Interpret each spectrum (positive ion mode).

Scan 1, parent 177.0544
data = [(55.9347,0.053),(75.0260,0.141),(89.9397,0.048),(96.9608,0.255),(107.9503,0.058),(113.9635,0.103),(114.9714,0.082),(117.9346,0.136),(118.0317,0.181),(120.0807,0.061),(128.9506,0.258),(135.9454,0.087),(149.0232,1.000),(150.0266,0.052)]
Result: Tentatively Monoethyl phthalate, CCOC(=O)c1ccccc1C(=O)O (C10H10O4, [M+H-H2O]+). Much of the strong signal is not assigned to this ion. It comes off at 420 s.

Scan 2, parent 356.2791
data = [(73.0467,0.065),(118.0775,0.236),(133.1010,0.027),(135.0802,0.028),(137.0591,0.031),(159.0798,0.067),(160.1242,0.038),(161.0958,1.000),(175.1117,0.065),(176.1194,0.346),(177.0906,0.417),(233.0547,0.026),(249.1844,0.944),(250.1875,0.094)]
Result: Tentatively 1,4-bis(2-tert-butylperoxypropan-2-yl)benzene, CC(C)(C)OOC(C)(C)c1ccc(C(C)(C)OOC(C)(C)C)cc1 (C20H34O4, [M+NH4]+). It comes off at 420 s.
Candidates for C20H34O4 [M+NH4]+, with the chance of each: 1,4-bis(2-tert-butylperoxypropan-2-yl)benzene, CC(C)(C)OOC(C)(C)c1ccc(C(C)(C)OOC(C)(C)C)cc1 (57%) | none of these (43%)

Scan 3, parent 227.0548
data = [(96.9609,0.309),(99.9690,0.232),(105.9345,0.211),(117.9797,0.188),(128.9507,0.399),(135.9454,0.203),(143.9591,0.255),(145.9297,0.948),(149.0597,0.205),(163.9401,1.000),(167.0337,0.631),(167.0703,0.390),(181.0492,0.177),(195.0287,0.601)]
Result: Neutral losses: CH4O to 195.0287, CH2O2 to 181.0492, C2H4O2 to 167.0337. It comes off at 420 s.

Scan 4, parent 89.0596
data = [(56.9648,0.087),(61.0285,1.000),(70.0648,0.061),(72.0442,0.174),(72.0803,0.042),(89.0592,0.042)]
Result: Likely Ethyl acetate, CCOC(C)=O (C4H8O2, [M+H]+). It comes off at 422 s.
Candidates for C4H8O2 [M+H]+, with the chance of each: Ethyl acetate, CCOC(C)=O (72%) | none of these (28%)

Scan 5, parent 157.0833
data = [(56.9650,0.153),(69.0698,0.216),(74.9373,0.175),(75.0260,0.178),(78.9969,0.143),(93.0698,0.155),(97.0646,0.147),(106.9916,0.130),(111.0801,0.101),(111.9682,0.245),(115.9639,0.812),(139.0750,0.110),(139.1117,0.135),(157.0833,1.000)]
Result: Ion formula C6H14NaO3+; adduct and structure open. This ion alone may not settle the call. Much of the strong signal is not assigned to this ion. It comes off at 422 s.

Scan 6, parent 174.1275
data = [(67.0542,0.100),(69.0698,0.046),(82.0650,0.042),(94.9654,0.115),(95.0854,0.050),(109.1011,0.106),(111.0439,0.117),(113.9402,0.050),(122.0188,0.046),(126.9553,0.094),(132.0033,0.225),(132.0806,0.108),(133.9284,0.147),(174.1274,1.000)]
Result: Ion formula probably C12H16N+. This scan alone may not settle the call. It comes off at 422 s.

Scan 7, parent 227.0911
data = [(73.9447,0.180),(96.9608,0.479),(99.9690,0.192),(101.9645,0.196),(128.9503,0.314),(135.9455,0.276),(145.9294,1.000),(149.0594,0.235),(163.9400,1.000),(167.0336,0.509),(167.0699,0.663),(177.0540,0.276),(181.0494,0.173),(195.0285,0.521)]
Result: C11H15O5+; most likely C11H14O5 as [M+H]+. No structure assigned. Much of the strong signal is not assigned to this ion. It comes off at 422 s.

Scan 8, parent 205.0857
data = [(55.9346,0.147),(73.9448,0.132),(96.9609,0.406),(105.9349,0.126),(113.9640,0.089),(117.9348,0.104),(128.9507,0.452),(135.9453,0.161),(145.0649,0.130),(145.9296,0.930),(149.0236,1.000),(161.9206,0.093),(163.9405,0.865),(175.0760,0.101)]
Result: Ion formula probably C12H13O3+. Much of the strong signal is not assigned to this ion. It comes off at 423 s.

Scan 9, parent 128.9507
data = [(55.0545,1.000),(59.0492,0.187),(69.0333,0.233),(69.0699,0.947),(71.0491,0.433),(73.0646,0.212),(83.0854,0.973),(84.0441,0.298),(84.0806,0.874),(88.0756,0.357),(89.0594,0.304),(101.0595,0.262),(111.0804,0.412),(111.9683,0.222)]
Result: Unknown. It comes off at 423 s.

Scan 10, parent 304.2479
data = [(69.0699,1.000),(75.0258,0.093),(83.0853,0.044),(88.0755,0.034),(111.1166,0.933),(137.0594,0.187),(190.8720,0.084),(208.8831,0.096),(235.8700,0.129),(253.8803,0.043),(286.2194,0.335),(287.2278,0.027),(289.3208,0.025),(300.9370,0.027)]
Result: Likely 2,2,4-Trimethyl-1,3-pentadienol diisobutyrate, CC(C)C(=O)OCC(C)(C)C(OC(=O)C(C)C)C(C)C (C16H30O4, [M+NH4]+). It comes off at 423 s.
Candidates for C16H30O4 [M+NH4]+, with the chance of each: 2,2,4-Trimethyl-1,3-pentadienol diisobutyrate, CC(C)C(=O)OCC(C)(C)C(OC(=O)C(C)C)C(C)C (85%) | none of these (15%)

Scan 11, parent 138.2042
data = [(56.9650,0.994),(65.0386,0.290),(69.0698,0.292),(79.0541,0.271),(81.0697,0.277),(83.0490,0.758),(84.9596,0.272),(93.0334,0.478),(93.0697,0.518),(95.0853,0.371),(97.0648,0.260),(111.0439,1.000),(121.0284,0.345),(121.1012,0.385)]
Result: No annotation. It comes off at 424 s.

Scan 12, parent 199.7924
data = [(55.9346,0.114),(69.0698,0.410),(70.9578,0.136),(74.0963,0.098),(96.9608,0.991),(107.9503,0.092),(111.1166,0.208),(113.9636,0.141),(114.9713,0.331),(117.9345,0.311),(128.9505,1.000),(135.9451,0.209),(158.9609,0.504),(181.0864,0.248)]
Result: Reads as inorganic or metal-containing ion. It comes off at 424 s.

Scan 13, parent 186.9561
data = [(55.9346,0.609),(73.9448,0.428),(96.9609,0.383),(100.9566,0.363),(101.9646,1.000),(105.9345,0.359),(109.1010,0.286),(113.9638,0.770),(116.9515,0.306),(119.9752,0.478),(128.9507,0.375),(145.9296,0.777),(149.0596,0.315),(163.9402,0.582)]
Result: Reads as inorganic or metal-containing ion. It comes off at 425 s.

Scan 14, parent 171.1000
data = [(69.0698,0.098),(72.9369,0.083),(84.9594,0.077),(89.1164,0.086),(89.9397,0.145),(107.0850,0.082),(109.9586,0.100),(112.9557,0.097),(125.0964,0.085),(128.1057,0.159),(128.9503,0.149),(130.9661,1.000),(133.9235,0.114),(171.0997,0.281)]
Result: Fragments with one fitting formula: 125.0964 C8H13O+, 107.0850 C8H11+, 69.0698 C5H9+. It comes off at 425 s.

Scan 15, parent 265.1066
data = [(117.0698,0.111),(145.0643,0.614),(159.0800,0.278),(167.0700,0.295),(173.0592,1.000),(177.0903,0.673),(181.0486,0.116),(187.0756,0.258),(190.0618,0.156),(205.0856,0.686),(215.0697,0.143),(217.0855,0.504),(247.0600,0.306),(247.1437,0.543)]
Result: C14H17O5+; most likely C14H16O5 as [M+H]+. No structure assigned. It comes off at 425 s.
Candidates for C14H16O5 [M+H]+, with the chance of each: COC(=O)C=CC=Cc1cc(OC)c(O)c(OC)c1 (22%) | COc1cc(C=C(C(C)=O)C(C)=O)cc(OC)c1O (in silico) (11%) | COc1cc(C=CC(O)=CC(C)=O)cc(OC)c1O (in silico) (4%) | none of these (63%)

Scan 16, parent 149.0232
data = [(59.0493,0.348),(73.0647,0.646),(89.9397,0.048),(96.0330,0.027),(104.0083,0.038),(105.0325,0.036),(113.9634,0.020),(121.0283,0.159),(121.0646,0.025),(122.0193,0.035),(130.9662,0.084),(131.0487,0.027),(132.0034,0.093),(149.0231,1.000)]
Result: Ion formula probably C8H5O3+. May be an in-source fragment. It comes off at 426 s.

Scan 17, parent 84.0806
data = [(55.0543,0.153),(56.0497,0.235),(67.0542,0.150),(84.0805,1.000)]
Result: C5H10N+; most likely C5H9N as [M+H]+. No structure assigned. It comes off at 426 s.
Candidates for C5H11NO [M+H-H2O]+, with the chance of each: Prolinol, OCC1CCCN1 (19%) | none of these (81%)

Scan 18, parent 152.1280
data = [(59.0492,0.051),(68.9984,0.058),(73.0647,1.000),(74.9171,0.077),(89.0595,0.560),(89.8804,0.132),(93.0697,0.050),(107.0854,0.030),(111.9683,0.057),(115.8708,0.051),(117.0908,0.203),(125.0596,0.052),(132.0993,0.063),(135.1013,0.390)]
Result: Tentatively 2-(2-Ethoxyethoxy)ethanol, CCOCCOCCO (C6H14O3, [M+NH4]+). Likely class: Organooxygen compounds. It comes off at 428 s.
Candidates for C6H14O3 [M+NH4]+, with the chance of each: 2-(2-Ethoxyethoxy)ethanol, CCOCCOCCO (52%) | none of these (48%)

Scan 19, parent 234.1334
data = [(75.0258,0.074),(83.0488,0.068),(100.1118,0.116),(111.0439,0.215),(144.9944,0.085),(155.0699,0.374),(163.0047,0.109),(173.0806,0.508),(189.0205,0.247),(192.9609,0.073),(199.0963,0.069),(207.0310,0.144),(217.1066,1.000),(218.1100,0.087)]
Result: Tentatively Lactone G (AA-DEG), O=C1CCCCC(=O)OCCOCCO1 (C10H16O5, [M+NH4]+). It comes off at 428 s.
Candidates for C10H16O5 [M+NH4]+, with the chance of each: Lactone G (AA-DEG), O=C1CCCCC(=O)OCCOCCO1 (53%) | none of these (47%)

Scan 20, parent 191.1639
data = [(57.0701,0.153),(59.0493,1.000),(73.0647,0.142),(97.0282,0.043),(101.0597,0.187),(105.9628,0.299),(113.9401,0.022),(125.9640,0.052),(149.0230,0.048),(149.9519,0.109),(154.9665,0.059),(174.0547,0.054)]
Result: C10H23O3+; most likely C10H22O3 as [M+H]+. No structure assigned. Likely class: Organooxygen compounds. It comes off at 429 s.
Candidates for C10H22O3 [M+H]+, with the chance of each: 1-(1-butoxypropan-2-yloxy)propan-2-ol, CCCCOCC(C)OCC(C)O (18%) | 2-(2-butoxypropoxy)propan-1-ol, CCCCOC(C)COC(C)CO (5%) | none of these (77%)

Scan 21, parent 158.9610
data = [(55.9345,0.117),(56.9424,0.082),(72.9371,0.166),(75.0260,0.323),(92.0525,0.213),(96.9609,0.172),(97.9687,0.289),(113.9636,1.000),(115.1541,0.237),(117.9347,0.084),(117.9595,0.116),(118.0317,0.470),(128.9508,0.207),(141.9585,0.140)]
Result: Reads as inorganic or metal-containing ion. It comes off at 431 s.

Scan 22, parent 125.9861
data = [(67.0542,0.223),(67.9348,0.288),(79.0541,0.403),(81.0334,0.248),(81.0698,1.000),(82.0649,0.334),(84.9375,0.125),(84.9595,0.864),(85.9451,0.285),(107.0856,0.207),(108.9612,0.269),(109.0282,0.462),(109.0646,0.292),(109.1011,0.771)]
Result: Not annotated. It comes off at 432 s.

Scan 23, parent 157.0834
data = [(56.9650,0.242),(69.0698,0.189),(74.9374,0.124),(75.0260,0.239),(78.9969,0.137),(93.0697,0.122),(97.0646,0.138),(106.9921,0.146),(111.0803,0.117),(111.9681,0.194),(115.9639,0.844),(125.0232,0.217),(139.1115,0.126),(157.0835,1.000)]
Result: Ion formula C6H14NaO3+; adduct and structure open. This ion alone may not settle the call. Much of the strong signal is not assigned to this ion. It comes off at 432 s.

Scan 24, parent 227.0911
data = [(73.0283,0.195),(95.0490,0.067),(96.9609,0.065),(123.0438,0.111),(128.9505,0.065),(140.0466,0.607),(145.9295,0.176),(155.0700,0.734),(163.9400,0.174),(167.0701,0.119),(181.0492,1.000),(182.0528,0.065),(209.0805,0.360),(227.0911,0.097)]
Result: [M+H]+ of C11H14O5; a weak lead is COc1cc(C(=O)CCO)cc(OC)c1O or something close to it. Likely class: Organooxygen compounds. It comes off at 433 s.
Candidates for C11H14O5 [M+H]+, with the chance of each: COc1cc(C(=O)CCO)cc(OC)c1O (46%) | none of these (54%)

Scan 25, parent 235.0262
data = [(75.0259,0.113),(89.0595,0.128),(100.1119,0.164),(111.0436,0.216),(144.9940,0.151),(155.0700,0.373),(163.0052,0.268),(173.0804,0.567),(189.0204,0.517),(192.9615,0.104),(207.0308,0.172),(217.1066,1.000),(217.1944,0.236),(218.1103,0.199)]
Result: Neutral losses: CO to 207.0308, CH2O2 to 189.0204, SO3 to 155.0700. Fragments with one fitting formula: 89.0595 C4H9O2+. It comes off at 433 s.

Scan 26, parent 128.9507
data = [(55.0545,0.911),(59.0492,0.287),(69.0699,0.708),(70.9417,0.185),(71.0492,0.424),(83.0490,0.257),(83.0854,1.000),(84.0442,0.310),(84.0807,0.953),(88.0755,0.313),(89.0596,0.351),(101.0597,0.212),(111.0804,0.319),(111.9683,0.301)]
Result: No confident match or formula. It comes off at 434 s.

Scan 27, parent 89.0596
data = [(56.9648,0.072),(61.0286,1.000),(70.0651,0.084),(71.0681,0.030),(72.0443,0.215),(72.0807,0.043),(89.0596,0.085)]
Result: Likely Ethyl acetate, CCOC(C)=O (C4H8O2, [M+H]+). It comes off at 434 s.
Candidates for C4H8O2 [M+H]+, with the chance of each: Ethyl acetate, CCOC(C)=O (72%) | none of these (28%)

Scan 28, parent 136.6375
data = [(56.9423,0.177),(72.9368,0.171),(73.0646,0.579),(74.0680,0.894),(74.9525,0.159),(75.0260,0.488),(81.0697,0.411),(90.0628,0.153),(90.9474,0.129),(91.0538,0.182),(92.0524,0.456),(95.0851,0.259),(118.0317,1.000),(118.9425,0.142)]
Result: No annotation. It comes off at 434 s.

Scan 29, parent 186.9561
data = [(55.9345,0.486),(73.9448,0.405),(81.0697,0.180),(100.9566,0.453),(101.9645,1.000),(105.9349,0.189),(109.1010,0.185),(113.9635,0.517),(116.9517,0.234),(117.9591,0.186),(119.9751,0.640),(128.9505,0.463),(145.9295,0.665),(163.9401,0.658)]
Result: Reads as inorganic or metal-containing ion. It comes off at 435 s.

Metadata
The study covers: Aspergillaceae sp., Meruliaceae sp.
Mass spectrometer: Q Exactive Plus
Preparation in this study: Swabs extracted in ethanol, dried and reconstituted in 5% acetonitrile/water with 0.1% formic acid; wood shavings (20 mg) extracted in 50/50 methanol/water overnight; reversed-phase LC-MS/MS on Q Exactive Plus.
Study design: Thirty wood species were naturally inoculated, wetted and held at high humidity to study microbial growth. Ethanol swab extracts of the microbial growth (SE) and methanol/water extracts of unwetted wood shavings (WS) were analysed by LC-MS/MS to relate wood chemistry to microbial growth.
Sample: material: unwetted wood shavings; extract: 50/50 methanol/water
Study: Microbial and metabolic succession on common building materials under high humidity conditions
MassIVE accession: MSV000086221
